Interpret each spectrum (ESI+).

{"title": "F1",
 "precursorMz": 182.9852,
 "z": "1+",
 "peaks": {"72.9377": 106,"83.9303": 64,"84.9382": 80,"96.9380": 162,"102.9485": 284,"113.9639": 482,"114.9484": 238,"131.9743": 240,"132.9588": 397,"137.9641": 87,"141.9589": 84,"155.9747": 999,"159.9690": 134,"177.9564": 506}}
Reads as inorganic or metal-containing ion. Eluted at 14.2 min.

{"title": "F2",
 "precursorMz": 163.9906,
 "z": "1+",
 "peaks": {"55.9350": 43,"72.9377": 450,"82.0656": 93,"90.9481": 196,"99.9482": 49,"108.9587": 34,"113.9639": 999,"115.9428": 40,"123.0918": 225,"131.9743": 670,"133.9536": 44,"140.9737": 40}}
Reads as inorganic or metal-containing ion. Eluted at 14.3 min.

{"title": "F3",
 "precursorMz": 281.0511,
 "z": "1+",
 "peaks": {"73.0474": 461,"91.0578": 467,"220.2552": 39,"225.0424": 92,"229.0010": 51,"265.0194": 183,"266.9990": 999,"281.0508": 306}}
Reads as siloxane background ion. Eluted at 14.3 min.

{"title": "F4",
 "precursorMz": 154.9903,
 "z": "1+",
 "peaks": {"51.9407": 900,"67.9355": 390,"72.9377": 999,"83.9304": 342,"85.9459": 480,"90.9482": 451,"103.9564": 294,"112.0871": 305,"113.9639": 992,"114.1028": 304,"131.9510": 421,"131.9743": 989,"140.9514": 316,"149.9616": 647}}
Reads as inorganic or metal-containing ion. Eluted at 14.3 min.

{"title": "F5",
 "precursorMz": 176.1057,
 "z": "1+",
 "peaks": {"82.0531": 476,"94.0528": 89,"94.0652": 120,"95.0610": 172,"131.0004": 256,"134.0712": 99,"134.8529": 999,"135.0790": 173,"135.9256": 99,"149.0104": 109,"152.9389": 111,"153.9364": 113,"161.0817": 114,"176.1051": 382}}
By mass alone: 134.0712 C7H8N3+, 94.0652 C6H8N+. Eluted at 14.3 min.

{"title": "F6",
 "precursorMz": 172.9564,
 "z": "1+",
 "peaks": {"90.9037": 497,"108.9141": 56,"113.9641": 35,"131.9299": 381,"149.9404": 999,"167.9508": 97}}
Reads as inorganic or metal-containing ion. Eluted at 14.3 min.

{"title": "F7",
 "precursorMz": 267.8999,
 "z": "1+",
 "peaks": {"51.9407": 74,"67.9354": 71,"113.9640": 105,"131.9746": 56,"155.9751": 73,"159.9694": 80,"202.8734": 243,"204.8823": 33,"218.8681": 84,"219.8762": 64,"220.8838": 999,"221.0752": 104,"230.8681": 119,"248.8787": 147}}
Reads as inorganic or metal-containing ion. Eluted at 14.3 min.

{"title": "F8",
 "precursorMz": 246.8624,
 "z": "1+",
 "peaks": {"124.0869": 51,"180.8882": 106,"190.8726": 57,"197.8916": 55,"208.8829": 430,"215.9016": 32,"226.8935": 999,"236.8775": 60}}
Reads as inorganic or metal-containing ion. Eluted at 14.3 min.

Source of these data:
Source given for the study: environmental samples
MS platform: Q Exactive
Sample: setting: shipboard incubation experiment; method: LC-MS/MS positive mode, Q Exactive; material: seawater dissolved organic matter (PPL extract)
Study: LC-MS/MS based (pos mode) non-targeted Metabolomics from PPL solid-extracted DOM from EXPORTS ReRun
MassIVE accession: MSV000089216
